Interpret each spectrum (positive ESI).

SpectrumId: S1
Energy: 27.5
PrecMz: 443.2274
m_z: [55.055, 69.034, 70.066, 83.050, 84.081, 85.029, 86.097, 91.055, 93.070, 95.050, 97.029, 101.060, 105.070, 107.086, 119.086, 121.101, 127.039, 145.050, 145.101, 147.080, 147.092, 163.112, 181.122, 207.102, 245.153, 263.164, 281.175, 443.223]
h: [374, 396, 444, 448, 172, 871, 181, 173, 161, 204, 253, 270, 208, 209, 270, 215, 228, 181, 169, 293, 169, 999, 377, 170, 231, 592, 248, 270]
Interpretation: Losses from the precursor: C6H10O5 to 281.175, C6H12O6 to 263.164. By mass alone: 163.112 C11H15O+, 147.092 C9H11N2+, 147.080 C10H11O+, 145.101 C11H13+, 145.050 C6H9O4+, 127.039 C6H7O3+, 121.101 C9H13+, 119.086 C9H11+, 107.086 C8H11+, 105.070 C8H9+, 101.060 C5H9O2+, 97.029 C5H5O2+, 95.050 C6H7O+, 93.070 C7H9+, 91.055 C7H7+, 85.029 C4H5O2+, 84.081 C5H10N+, 83.050 C5H7O+.

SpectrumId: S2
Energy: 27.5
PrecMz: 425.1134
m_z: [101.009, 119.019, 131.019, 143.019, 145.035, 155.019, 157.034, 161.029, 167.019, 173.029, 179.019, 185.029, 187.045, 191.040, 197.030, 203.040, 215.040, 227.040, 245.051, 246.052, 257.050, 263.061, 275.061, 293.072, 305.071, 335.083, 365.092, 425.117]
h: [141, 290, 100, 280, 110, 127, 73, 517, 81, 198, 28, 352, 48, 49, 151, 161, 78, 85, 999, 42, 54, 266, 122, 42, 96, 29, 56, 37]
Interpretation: Losses from the precursor: C6H10O5 to 263.061, C6H12O6 to 245.051, C12H20O10 to 101.009.

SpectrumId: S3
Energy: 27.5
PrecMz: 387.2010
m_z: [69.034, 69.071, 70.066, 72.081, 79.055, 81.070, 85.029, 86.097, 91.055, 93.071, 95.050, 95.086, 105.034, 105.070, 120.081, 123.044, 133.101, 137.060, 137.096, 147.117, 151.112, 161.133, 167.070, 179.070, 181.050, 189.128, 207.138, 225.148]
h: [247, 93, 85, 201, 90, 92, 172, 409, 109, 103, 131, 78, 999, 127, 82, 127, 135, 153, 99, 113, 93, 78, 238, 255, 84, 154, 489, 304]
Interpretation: Losses from the precursor: C6H10O5 to 225.148, C6H12O6 to 207.138. By mass alone: 161.133 C12H17+, 151.112 C10H15O+, 147.117 C11H15+, 137.096 C9H13O+, 133.101 C10H13+, 123.044 C7H7O2+, 120.081 C8H10N+, 105.070 C8H9+, 95.086 C7H11+, 95.050 C6H7O+, 93.071 C7H9+, 91.055 C7H7+, 81.070 C6H9+.

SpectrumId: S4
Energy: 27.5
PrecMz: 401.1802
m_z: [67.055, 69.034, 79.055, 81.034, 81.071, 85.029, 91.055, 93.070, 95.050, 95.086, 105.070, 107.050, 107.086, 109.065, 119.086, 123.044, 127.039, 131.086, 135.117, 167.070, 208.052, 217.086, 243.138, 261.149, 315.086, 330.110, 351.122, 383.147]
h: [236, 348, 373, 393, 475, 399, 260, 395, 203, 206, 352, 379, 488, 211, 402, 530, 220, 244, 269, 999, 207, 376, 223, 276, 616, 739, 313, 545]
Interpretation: Best ion formula, uncertain: C19H29O9+. Estimated probability 0.63.
Peaks: 67.055 C5H7+; 69.034 C4H5O+; 79.055 C6H7+; 81.034 C5H5O+; 81.071 C6H9+; 85.029 C4H5O2+; 91.055 C7H7+; 93.070 C7H9+; 95.050 C6H7O+; 95.086 C7H11+; 105.070 C8H9+; 107.050 C7H7O+; 107.086 C8H11+; 109.065 C7H9O+; 119.086 C9H11+; 123.044 C7H7O2+; 127.039 C6H7O3+; 131.086 C10H11+; 135.117 C10H15+; 167.070 C9H11O3+; 208.052 C14H8O2+•; 217.086 C13H13O3+; 243.138 C16H19O2+; 261.149 C16H21O3+

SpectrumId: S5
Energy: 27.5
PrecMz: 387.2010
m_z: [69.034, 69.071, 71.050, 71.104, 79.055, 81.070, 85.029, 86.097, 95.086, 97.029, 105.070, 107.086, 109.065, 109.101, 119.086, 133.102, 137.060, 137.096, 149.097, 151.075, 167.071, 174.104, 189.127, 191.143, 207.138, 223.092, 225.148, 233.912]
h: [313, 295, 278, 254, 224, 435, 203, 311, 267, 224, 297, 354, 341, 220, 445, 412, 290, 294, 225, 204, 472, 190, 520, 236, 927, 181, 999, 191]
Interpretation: Losses from the precursor: C6H10O5 to 225.148, C6H12O6 to 207.138. By mass alone: 167.071 C9H11O3+, 149.097 C10H13O+, 137.096 C9H13O+, 137.060 C8H9O2+, 133.102 C10H13+, 119.086 C9H11+, 109.101 C8H13+, 109.065 C7H9O+, 107.086 C8H11+, 105.070 C8H9+, 95.086 C7H11+, 86.097 C5H12N+, 81.070 C6H9+.

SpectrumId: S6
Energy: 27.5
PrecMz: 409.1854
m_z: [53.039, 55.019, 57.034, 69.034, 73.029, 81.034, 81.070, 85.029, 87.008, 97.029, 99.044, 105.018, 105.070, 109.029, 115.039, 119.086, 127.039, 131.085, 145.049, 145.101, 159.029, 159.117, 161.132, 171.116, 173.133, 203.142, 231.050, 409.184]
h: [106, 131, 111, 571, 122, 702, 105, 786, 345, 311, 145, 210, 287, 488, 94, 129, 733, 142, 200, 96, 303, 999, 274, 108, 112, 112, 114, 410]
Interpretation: Ion C21H29O8+, likely [M+H]+ of C21H28O8; structure open. Estimated probability 0.70.
Peaks: 53.039 C4H5+; 55.019 C3H3O+; 57.034 C3H5O+; 69.034 C4H5O+; 73.029 C3H5O2+; 81.034 C5H5O+; 81.070 C6H9+; 85.029 C4H5O2+; 87.008 C3H3O3+; 97.029 C5H5O2+; 99.044 C5H7O2+; 105.018 C3H5O4+; 105.070 C8H9+; 109.029 C6H5O2+; 115.039 C5H7O3+; 119.086 C9H11+; 127.039 C6H7O3+; 131.085 C10H11+; 145.049 C6H9O4+; 145.101 C11H13+; 159.029 C6H7O5+; 159.117 C12H15+; 161.132 C12H17+; 171.116 C13H15+; 173.133 C13H17+; 203.142 C14H19O+; 231.050 C9H11O7+; 409.184 precursor

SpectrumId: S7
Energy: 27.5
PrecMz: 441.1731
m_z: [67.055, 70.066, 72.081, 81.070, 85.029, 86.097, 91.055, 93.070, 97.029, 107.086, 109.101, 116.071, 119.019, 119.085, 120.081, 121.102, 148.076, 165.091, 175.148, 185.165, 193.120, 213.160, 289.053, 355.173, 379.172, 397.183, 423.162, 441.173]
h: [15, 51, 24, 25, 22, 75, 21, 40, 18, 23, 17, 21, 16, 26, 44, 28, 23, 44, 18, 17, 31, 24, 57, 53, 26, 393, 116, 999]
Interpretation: Losses from the precursor: CO2 to 397.183, C3H2O3 to 355.173. By mass alone: 121.102 C9H13+, 120.081 C8H10N+, 119.085 C9H11+, 116.071 C5H10NO2+, 107.086 C8H11+, 93.070 C7H9+, 91.055 C7H7+, 86.097 C5H12N+, 85.029 C4H5O2+, 81.070 C6H9+.

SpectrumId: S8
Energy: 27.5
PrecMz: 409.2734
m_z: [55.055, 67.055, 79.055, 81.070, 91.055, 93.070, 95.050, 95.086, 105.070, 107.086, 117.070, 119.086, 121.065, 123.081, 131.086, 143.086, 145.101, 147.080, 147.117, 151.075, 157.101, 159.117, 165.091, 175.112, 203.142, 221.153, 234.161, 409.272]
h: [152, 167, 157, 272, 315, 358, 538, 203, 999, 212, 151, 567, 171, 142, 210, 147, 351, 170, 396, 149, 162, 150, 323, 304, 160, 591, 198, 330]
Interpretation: Ion C27H37O3+, likely [M+H]+ of C27H36O3; structure open. Estimated probability 0.81.
Ranked candidates for C27H36O3 [M+H]+: Apo-10'-violaxanthal, CC(C=CC=O)=CC=CC=C(C)C=CC=C(C)C=CC12OC1(C)CC(O)CC2(C)C: 23%; CC(C=CC=O)=CC=CC=C(C)C=CC=C(C)C1C=C2C(C)(C)CC(O)CC2(C)O1 (in silico): 5%; CC(=O)CCCC(C)(C)C(=O)C=CC(C)=CC=CC(C)=CC=CC=C(C)C=CC=O: 3%; something else: 69%
Peaks: 55.055 C4H7+; 67.055 C5H7+; 79.055 C6H7+; 81.070 C6H9+; 91.055 C7H7+; 93.070 C7H9+; 95.050 C6H7O+; 95.086 C7H11+; 105.070 C8H9+; 107.086 C8H11+; 117.070 C9H9+; 119.086 C9H11+; 121.065 C8H9O+; 123.081 C8H11O+; 131.086 C10H11+; 143.086 C11H11+; 145.101 C11H13+; 147.080 C10H11O+; 147.117 C11H15+; 151.075 C9H11O2+; 157.101 C12H13+; 159.117 C12H15+; 165.091 C10H13O2+; 175.112 C12H15O+; 203.142 C14H19O+; 221.153 C14H21O2+; 234.161 C15H22O2+•; 409.272 precursor

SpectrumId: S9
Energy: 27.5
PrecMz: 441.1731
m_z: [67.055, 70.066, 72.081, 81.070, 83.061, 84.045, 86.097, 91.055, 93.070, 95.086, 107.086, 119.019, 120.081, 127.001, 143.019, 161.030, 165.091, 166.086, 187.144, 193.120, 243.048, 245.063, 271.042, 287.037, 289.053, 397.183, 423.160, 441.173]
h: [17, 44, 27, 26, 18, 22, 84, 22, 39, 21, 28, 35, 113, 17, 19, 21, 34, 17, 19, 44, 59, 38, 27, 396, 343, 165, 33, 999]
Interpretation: Losses from the precursor: CO2 to 397.183. By mass alone: 120.081 C8H10N+, 107.086 C8H11+, 95.086 C7H11+, 93.070 C7H9+, 91.055 C7H7+, 86.097 C5H12N+, 84.045 C4H6NO+, 81.070 C6H9+, 72.081 C4H10N+.

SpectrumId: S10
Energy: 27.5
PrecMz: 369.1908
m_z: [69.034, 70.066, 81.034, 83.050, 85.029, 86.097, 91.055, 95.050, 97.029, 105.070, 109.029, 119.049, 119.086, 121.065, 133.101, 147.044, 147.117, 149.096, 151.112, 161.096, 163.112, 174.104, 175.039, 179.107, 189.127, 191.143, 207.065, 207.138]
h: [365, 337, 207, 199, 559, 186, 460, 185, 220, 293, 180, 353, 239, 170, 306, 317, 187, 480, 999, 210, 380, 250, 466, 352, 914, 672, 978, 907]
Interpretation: Losses from the precursor: C6H10O5 to 207.138, C6H12O6 to 189.127. By mass alone: 163.112 C11H15O+, 151.112 C10H15O+, 149.096 C10H13O+, 147.117 C11H15+, 133.101 C10H13+, 121.065 C8H9O+, 119.086 C9H11+, 109.029 C6H5O2+, 105.070 C8H9+, 97.029 C5H5O2+, 95.050 C6H7O+, 91.055 C7H7+, 86.097 C5H12N+, 83.050 C5H7O+.

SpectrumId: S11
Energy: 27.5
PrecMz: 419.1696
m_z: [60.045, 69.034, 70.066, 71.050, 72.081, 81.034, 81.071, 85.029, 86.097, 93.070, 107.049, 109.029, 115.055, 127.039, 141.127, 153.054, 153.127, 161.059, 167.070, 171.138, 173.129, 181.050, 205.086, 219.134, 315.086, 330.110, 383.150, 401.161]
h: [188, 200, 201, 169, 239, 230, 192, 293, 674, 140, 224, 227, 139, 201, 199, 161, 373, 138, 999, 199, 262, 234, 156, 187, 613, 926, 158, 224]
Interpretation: Losses from the precursor: H2O to 401.161, 2 H2O to 383.150. By mass alone: 173.129 C8H17N2O2+, 171.138 C10H19O2+, 153.054 C8H9O3+, 141.127 C9H17O+, 115.055 C9H7+, 109.029 C6H5O2+, 107.049 C7H7O+, 93.070 C7H9+, 85.029 C4H5O2+, 81.034 C5H5O+.

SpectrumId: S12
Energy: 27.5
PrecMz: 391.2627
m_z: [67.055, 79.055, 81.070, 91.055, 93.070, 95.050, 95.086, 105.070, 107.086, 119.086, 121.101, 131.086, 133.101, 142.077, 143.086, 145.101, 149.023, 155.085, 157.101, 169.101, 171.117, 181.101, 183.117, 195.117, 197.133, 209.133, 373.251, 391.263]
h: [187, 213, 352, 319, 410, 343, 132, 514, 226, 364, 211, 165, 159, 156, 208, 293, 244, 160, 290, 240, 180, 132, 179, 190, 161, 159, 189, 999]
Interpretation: Best ion formula, uncertain: C27H35O2+. Estimated probability 0.81.
Peaks: 67.055 C5H7+; 79.055 C6H7+; 81.070 C6H9+; 91.055 C7H7+; 93.070 C7H9+; 95.050 C6H7O+; 95.086 C7H11+; 105.070 C8H9+; 107.086 C8H11+; 119.086 C9H11+; 121.101 C9H13+; 131.086 C10H11+; 133.101 C10H13+; 142.077 C11H10+•; 143.086 C11H11+; 145.101 C11H13+; 155.085 C12H11+; 157.101 C12H13+; 169.101 C13H13+; 171.117 C13H15+; 181.101 C14H13+; 183.117 C14H15+; 195.117 C15H15+; 197.133 C15H17+; 209.133 C16H17+; 391.263 precursor

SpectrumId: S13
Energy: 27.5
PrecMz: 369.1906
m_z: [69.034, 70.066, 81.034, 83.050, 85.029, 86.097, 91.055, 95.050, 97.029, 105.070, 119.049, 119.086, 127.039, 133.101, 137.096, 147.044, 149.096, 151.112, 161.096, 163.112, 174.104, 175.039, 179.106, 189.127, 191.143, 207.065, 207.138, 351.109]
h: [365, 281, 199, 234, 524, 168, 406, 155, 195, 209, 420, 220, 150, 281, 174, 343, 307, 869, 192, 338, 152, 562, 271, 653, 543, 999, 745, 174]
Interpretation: Losses from the precursor: C6H10O5 to 207.138, C6H12O6 to 189.127. By mass alone: 163.112 C11H15O+, 151.112 C10H15O+, 149.096 C10H13O+, 137.096 C9H13O+, 133.101 C10H13+, 127.039 C6H7O3+, 119.086 C9H11+, 105.070 C8H9+, 97.029 C5H5O2+, 95.050 C6H7O+, 91.055 C7H7+, 86.097 C5H12N+, 85.029 C4H5O2+, 81.034 C5H5O+.

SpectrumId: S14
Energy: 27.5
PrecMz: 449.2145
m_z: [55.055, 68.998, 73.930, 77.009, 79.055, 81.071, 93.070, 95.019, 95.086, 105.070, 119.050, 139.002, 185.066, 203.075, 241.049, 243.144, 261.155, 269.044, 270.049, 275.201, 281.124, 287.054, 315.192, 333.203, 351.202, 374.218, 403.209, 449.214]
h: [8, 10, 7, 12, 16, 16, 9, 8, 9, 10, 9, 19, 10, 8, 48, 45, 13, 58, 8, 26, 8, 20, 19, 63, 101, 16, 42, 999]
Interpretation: Best ion formula, uncertain: C22H34NaO8+. Estimated probability 0.77.
Peaks: 55.055 C4H7+; 68.998 C3HO2+; 79.055 C6H7+; 81.071 C6H9+; 93.070 C7H9+; 95.086 C7H11+; 105.070 C8H9+; 119.050 C8H7O+; 185.066 C5H13O7+; 241.049 C14H9O4+; 275.201 C18H27O2+; 281.124 C11H21O8+; 351.202 C16H31O8+ (loss of C6H3Na); 403.209 C21H32NaO6+ (loss of CH2O2); 449.214 precursor

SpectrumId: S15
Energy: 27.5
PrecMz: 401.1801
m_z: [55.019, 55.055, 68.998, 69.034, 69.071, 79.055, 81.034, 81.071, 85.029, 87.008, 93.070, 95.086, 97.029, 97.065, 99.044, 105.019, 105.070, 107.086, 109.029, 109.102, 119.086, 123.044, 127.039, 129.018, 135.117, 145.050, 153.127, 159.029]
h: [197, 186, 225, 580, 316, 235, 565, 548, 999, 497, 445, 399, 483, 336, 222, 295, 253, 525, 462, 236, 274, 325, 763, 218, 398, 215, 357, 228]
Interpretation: By mass alone: 153.127 C10H17O+, 145.050 C6H9O4+, 135.117 C10H15+, 129.018 C5H5O4+, 127.039 C6H7O3+, 123.044 C7H7O2+, 119.086 C9H11+, 109.102 C8H13+, 109.029 C6H5O2+, 107.086 C8H11+, 105.070 C8H9+, 105.019 C3H5O4+, 99.044 C5H7O2+, 97.065 C6H9O+, 97.029 C5H5O2+, 95.086 C7H11+, 93.070 C7H9+, 87.008 C3H3O3+, 85.029 C4H5O2+, 81.071 C6H9+, 81.034 C5H5O+, 79.055 C6H7+.

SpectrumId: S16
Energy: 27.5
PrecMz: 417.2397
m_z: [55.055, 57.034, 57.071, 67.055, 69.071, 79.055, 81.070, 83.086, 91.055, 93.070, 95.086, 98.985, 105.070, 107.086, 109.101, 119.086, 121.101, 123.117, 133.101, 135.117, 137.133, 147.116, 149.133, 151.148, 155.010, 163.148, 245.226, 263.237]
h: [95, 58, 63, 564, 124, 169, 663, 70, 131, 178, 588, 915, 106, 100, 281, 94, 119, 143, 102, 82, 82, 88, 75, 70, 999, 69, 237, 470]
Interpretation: Best ion formula, uncertain: C21H38O6P+. Estimated probability 0.64.
Ranked candidates for C21H37O6P [M+H]+: CPA(18:2(9Z,12Z)/0:0), CCCCCC=CCC=CCCCCCCCC(=O)OCC1COP(=O)(O)O1: 43%; something else: 57%
Peaks: 55.055 C4H7+; 57.034 C3H5O+; 57.071 C4H9+; 67.055 C5H7+; 69.071 C5H9+; 79.055 C6H7+; 81.070 C6H9+; 83.086 C6H11+; 91.055 C7H7+; 93.070 C7H9+; 95.086 C7H11+; 98.985 H4O4P+; 105.070 C8H9+; 107.086 C8H11+; 109.101 C8H13+; 119.086 C9H11+; 121.101 C9H13+; 123.117 C9H15+; 133.101 C10H13+; 135.117 C10H15+; 137.133 C10H17+; 147.116 C11H15+; 149.133 C11H17+; 151.148 C11H19+; 155.010 C3H8O5P+; 163.148 C12H19+; 245.226 C18H29+; 263.237 C18H31O+

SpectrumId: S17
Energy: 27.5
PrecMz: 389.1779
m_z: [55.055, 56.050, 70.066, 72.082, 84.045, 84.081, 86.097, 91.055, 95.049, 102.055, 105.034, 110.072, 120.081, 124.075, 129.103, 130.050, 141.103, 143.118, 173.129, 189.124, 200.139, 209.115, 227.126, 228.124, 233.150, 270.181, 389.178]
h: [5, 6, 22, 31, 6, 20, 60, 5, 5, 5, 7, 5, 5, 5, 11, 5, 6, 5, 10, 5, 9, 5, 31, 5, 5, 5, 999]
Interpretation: Losses from the precursor: C6H10O5 to 227.126. By mass alone: 173.129 C8H17N2O2+, 143.118 C7H15N2O+, 141.103 C7H13N2O+, 130.050 C5H8NO3+, 129.103 C6H13N2O+, 120.081 C8H10N+, 110.072 C5H8N3+, 102.055 C4H8NO2+, 95.049 C6H7O+, 91.055 C7H7+, 86.097 C5H12N+, 84.081 C5H10N+, 55.055 C4H7+.

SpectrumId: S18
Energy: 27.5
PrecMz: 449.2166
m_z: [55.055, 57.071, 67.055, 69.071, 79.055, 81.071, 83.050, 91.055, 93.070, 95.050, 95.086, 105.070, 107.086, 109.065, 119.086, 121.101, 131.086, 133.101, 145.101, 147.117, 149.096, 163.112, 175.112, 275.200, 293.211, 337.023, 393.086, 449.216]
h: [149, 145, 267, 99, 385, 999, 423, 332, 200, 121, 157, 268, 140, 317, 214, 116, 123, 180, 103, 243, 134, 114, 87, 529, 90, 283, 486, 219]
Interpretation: Best ion formula, uncertain: C24H33O8+. Estimated probability 0.53.
Peaks: 55.055 C4H7+; 57.071 C4H9+; 67.055 C5H7+; 69.071 C5H9+; 79.055 C6H7+; 81.071 C6H9+; 83.050 C5H7O+; 91.055 C7H7+; 93.070 C7H9+; 95.050 C6H7O+; 95.086 C7H11+; 105.070 C8H9+; 107.086 C8H11+; 109.065 C7H9O+; 119.086 C9H11+; 121.101 C9H13+; 131.086 C10H11+; 133.101 C10H13+; 145.101 C11H13+; 147.117 C11H15+; 149.096 C10H13O+; 163.112 C11H15O+; 175.112 C12H15O+; 275.200 C18H27O2+; 293.211 C18H29O3+; 449.216 precursor

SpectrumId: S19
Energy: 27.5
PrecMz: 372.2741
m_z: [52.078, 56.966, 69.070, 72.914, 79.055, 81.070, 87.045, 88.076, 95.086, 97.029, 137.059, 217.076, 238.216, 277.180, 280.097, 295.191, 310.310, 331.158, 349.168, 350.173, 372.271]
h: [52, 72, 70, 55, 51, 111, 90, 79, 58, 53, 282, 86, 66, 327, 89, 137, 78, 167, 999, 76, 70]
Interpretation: By mass alone: 97.029 C5H5O2+, 81.070 C6H9+, 79.055 C6H7+, 69.070 C5H9+.

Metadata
Species named by the depositors: Opuntia dillenii
Instrument: Q Exactive
Project: Reference metabolome of Opuntia dillenii, several tissues, redundant spectra removed
